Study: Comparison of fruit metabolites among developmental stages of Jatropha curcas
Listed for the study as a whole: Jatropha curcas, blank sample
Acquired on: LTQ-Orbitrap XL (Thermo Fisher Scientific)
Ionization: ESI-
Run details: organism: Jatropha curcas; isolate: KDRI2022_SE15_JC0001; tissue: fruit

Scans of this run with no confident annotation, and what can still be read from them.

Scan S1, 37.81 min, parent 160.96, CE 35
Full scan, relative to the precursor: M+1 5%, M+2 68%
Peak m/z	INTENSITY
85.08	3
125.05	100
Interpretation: Composition C6H3Cl2O-; not identified further. This scan alone may not settle the call.

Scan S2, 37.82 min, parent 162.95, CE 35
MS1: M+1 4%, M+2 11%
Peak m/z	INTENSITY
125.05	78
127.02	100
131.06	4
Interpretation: Tentative composition C6H3Cl2O-. The selected precursor is its M+2 isotope peak.

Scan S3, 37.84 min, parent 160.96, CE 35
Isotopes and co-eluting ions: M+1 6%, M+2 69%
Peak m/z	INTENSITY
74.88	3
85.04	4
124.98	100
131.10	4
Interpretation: C6H3Cl2O-; most likely C6H4Cl2O as [M-H]-. No structure assigned. Confidence 0.79.
Possible structures for C6H4Cl2O [M-H]- (probability): 3,4-Dichlorophenol, Oc1ccc(Cl)c(Cl)c1: 0.15; 2,3-Dichlorophenol, Oc1cccc(Cl)c1Cl: 0.06; 2,6-Dichlorophenol, Oc1c(Cl)cccc1Cl: 0.06; 2,5-Dichlorophenol, Oc1cc(Cl)ccc1Cl: 0.05; 2,4-Dichlorophenol, Oc1ccc(Cl)cc1Cl: 0.03; none of these: 0.65

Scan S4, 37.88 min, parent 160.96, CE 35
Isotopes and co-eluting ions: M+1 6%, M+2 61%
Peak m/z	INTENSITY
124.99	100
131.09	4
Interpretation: Composition C6H3Cl2O-; not identified further. This scan alone may not settle the call.

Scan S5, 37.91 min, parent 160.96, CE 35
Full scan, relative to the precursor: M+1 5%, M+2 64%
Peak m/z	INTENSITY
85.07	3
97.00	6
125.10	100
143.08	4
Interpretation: Composition C6H3Cl2O-; not identified further. This scan alone may not settle the call.

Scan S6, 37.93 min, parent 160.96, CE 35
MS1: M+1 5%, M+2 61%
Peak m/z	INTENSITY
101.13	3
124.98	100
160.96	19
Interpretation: Composition C6H3Cl2O-; not identified further. This scan alone may not settle the call.

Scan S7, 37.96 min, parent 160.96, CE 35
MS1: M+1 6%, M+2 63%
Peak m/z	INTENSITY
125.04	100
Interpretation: Composition C6H3Cl2O-; not identified further. This scan alone may not settle the call.

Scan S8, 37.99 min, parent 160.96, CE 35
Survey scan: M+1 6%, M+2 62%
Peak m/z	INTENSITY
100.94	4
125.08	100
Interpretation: Composition C6H3Cl2O-; not identified further. This scan alone may not settle the call.
